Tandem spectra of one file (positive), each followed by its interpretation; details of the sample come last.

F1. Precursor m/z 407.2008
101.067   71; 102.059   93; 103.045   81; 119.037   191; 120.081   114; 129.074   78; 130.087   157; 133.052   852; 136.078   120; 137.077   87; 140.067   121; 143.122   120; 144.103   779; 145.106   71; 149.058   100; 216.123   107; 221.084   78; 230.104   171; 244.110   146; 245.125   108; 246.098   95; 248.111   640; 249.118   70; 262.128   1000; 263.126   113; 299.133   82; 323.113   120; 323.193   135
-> Low-mass fragments fit 144.103 C7H14NO2+, 120.081 C8H10N+. tR 118 s.

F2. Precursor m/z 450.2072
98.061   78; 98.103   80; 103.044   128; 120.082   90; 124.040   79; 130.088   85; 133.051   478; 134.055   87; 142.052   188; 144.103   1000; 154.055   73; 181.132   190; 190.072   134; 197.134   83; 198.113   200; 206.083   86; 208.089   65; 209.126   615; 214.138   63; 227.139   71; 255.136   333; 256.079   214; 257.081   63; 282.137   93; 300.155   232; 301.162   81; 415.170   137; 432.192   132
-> Low-mass fragments fit 144.103 C7H14NO2+, 130.088 C6H12NO2+, 120.082 C8H10N+, 98.061 C5H8NO+. tR 133 s.

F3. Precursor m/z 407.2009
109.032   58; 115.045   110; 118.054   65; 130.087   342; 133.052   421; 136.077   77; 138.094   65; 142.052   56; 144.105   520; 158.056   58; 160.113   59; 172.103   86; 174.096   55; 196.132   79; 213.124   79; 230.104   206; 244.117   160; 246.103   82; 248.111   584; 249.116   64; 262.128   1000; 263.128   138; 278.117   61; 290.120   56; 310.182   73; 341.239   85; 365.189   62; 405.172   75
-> Low-mass fragments fit 160.113 C11H14N+, 142.052 C6H8NO3+, 136.077 C8H10NO+. tR 119 s.

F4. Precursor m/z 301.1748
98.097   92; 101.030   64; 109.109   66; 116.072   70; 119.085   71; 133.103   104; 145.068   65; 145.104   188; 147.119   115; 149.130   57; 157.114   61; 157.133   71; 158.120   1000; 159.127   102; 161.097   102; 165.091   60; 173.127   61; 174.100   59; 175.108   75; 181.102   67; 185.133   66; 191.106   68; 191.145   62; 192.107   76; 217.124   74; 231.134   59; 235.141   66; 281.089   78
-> Low-mass fragments fit 147.119 C11H15+, 133.103 C10H13+, 119.085 C9H11+, 116.072 C5H10NO2+, 98.097 C6H12N+. tR 125 s.

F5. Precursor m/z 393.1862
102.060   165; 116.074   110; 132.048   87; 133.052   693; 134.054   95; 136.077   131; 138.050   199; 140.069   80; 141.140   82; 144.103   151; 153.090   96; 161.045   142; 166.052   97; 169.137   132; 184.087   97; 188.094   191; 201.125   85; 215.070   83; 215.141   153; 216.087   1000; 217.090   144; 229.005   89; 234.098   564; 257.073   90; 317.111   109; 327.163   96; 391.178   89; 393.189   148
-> Low-mass fragments fit 144.103 C7H14NO2+, 141.140 C8H17N2+, 136.077 C8H10NO+. tR 136 s.

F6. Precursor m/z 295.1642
119.051   203; 120.083   23; 136.077   1000 <C8H10NO+>; 137.082   107; 159.119   24; 293.175   23
-> [M+H]+ of C15H22N2O4; a weak lead is H-Tyr-Ile-OH, CCC(C)C(NC(=O)C(N)Cc1ccc(O)cc1)C(=O)O or something close to it. This scan alone may not settle the call. tR 122 s.

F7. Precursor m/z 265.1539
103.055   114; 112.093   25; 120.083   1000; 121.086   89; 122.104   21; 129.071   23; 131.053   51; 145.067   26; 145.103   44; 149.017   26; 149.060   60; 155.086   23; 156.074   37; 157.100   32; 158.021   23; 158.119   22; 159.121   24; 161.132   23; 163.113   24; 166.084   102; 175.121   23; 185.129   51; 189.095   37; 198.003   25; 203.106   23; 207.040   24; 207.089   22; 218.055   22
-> Likely formula C14H20N2O3 ([M+H]+, ion C14H21N2O3+). Some main peaks are unassigned, so the spectrum may be mixed. tR 128 s.

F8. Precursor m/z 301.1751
98.100   200; 102.058   52; 103.062   50; 106.072   69; 121.058   77; 125.058   61; 128.114   58; 129.005   70; 132.045   51 <C8H6NO+>; 142.121   51; 145.106   64; 157.099   103; 157.137   86; 158.119   1000 <C8H16NO2+>; 159.121   84; 165.091   83 <C10H13O2+>; 173.133   79 <C13H17+>; 176.041   54; 186.133   55; 189.133   65; 201.125   61 <C9H17N2O3+>; 203.138   70; 205.119   80 <C8H17N2O4+ (C6H8O lost)>; 213.080   72; 255.048   77; 257.247   51; 265.085   58; 265.140   62
-> Ion formula probably C14H25N2O5+. Likely class: Carboxylic acids and derivatives. tR 123 s.

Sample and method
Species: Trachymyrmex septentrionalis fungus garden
Instrument: maXis
Time: day 2
Material: fungus garden
Treatment: untreated (dry)
Extract: dichloromethane:methanol 2:1
Title: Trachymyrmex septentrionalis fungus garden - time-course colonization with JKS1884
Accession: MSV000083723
